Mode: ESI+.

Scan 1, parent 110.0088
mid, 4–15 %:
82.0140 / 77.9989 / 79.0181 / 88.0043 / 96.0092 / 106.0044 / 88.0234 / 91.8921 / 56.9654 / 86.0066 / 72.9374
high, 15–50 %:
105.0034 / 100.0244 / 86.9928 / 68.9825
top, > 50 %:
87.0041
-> Reads as magnesium adduct ion (MgC3H4NO2+). Estimated probability 0.94. Observed at 2.7 min.

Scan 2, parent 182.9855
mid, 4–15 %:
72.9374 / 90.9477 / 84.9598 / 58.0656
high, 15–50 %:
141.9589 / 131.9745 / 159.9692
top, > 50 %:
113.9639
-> Likely inorganic or metal-containing ion. Estimated probability 0.80. Observed at 2.7 min.

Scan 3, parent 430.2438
mid, 4–15 %:
59.0496 [C3H7O+] / 103.0755 [C5H11O2+] / 217.1267 / 115.0393 [C5H7O3+] / 158.9642 / 147.1017 [C7H15O3+] / 81.0701 [C6H9+] / 102.0914 [C5H12NO+] / 84.0809 [C5H10N+] / 99.0440 [C5H7O2+] / 177.1125 [C8H17O4+] / 87.0441 [C4H7O2+] / 191.1281 [C9H19O4+]
high, 15–50 %:
89.0598 [C4H9O2+] / 159.0653 [C7H11O4+] / 123.1170 [C9H15+] / 90.9767 / 430.2437 [precursor] / 133.0863 [C6H13O3+] / 226.9516
top, > 50 %:
216.1232 [C10H18NO4+]
-> [M+H]+ of C21H35NO8; best candidate, uncertain: COC(=O)CCC(=O)OCCN1C(C)(C)CC(OC(=O)CCC(=O)OC)CC1(C)C. Estimated probability 0.66. Observed at 2.9 min.
Chance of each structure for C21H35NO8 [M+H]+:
COC(=O)CCC(=O)OCCN1C(C)(C)CC(OC(=O)CCC(=O)OC)CC1(C)C 0.66
other 0.34

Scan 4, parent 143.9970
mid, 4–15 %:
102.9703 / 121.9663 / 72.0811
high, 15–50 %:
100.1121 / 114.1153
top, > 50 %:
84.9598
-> Unknown. Observed at 2.5 min.

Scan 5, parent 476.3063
mid, 4–15 %:
177.1121 [C8H17O4+ from *CCOCCOCCOCCO] / 114.9791 / 399.7314 / 429.8077 / 195.9153 / 111.0165 / 57.0278 / 59.0822
high, 15–50 %:
133.0862 [C6H13O3+ from *CCOCCOCCO] / 90.9767
top, > 50 %:
213.0914 [C14H13O2+] / 89.0598 [C4H9O2+ from *CCOCCO]
-> [M+NH4]+ of C20H42O11, probably decaethylene glycol, OCCOCCOCCOCCOCCOCCOCCOCCOCCOCCO. Estimated probability 0.78. Observed at 2.6 min.
Chance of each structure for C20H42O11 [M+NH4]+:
decaethylene glycol, OCCOCCOCCOCCOCCOCCOCCOCCOCCOCCO 0.78
other 0.22

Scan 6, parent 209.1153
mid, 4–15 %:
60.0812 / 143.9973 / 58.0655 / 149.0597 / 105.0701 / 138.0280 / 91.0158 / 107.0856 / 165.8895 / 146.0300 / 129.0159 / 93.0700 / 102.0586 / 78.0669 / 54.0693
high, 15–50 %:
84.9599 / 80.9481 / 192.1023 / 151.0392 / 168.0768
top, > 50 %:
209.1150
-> Tentative composition C10H18NaO3+. This spectrum alone may not be enough to confirm it. Some main peaks are unassigned, so the spectrum may be mixed. Observed at 2.6 min.

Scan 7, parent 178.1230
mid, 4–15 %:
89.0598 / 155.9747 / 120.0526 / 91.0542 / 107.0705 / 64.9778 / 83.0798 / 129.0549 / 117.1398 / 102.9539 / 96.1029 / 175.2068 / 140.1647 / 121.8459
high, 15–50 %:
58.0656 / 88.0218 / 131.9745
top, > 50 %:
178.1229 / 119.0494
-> Ion formula C11H16NO+; adduct and structure open. A better scan would help confirm this. Observed at 2.8 min.

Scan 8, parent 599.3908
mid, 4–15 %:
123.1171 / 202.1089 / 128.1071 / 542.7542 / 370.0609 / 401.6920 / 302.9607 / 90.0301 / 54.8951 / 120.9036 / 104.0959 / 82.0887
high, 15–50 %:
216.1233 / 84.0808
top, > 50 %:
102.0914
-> By mass alone: 128.1071 C7H14NO+, 123.1171 C9H15+, 102.0914 C5H12NO+, 84.0808 C5H10N+. Commonly read as 84.0808 (lysine or pipecolate immonium), though other structures fit. Observed at 2.5 min.

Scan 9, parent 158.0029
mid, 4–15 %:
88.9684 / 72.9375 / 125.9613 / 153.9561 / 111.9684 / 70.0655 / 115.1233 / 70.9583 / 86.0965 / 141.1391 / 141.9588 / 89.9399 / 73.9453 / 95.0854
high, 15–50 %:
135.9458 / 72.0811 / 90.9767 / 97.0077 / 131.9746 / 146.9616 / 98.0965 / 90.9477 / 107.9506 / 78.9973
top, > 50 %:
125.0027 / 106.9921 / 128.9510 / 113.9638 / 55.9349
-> Likely inorganic or metal-containing ion. A better scan would help confirm this. Estimated probability 0.78. Observed at 2.7 min.

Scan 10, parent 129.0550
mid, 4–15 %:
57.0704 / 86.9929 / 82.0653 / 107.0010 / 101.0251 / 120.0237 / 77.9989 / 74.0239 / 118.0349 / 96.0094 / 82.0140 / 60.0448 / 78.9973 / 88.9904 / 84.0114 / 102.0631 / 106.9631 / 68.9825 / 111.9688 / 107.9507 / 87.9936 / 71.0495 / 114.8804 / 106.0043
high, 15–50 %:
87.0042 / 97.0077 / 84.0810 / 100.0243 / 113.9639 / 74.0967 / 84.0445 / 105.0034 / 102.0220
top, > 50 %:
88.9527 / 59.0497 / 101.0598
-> Precursor loses CO to 101.0598. By mass alone: 101.0598 C5H9O2+, 84.0445 C4H6NO+, 74.0239 C2H4NO2+, 71.0495 C4H7O+, 60.0448 C2H6NO+, 59.0497 C3H7O+, 57.0704 C4H9+. Commonly read as 84.0445 (glutamate or glutamine fragment), though other structures fit. Observed at 2.8 min.

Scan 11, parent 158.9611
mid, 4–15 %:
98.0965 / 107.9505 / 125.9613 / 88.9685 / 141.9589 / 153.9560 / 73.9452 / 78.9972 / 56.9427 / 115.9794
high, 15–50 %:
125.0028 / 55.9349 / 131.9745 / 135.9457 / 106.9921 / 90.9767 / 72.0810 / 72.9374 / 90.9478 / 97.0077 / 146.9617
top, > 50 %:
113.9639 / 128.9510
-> Likely inorganic or metal-containing ion. Estimated probability 0.80. Observed at 2.8 min.

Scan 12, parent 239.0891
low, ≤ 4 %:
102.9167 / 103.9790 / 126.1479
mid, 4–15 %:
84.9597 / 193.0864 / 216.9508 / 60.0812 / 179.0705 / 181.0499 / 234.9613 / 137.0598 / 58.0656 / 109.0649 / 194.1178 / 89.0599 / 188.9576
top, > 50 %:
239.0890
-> Ion formula C10H16NaO5+; adduct and structure open. This ion alone may not settle the call. Observed at 2.7 min.

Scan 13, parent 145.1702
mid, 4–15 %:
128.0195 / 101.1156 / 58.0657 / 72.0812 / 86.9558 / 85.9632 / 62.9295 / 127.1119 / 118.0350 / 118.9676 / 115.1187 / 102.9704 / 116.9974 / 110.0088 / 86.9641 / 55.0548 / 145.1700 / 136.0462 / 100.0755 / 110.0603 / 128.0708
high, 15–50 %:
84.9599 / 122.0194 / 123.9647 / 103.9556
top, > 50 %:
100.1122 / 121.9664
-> Likely formula C8H20N2 ([M+H]+, ion C8H21N2+). Some main peaks are unassigned, so the spectrum may be mixed. Observed at 2.6 min.

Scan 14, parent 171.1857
mid, 4–15 %:
130.9667 / 72.0812 [C4H10N+ (C6H13N lost)] / 128.1437 [C8H18N+ (C2H5N lost)] / 109.1013 / 86.0965 [C5H12N+ (C5H11N lost)] / 111.0806 / 101.1155 / 84.9598 / 89.0710 / 171.1858 [precursor] / 107.9505
high, 15–50 %:
88.9527 / 142.1467 / 148.9772
top, > 50 %:
100.1122 [C6H14N+ (C4H9N lost)]
-> Likely formula C10H22N2 ([M+H]+, ion C10H23N2+). Estimated probability 0.86. Observed at 2.7 min.

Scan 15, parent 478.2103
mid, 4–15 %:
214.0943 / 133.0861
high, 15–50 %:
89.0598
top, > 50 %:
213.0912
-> By mass alone: 133.0861 C6H13O3+, 89.0598 C4H9O2+. Commonly read as 89.0598 (polyethylene glycol unit), though other structures fit. Observed at 2.6 min.

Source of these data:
Sample origin: Homo sapiens
Instrument: Q Exactive
Material: serum
Study: U19 T1000 Serum Untargeted Metabolomics
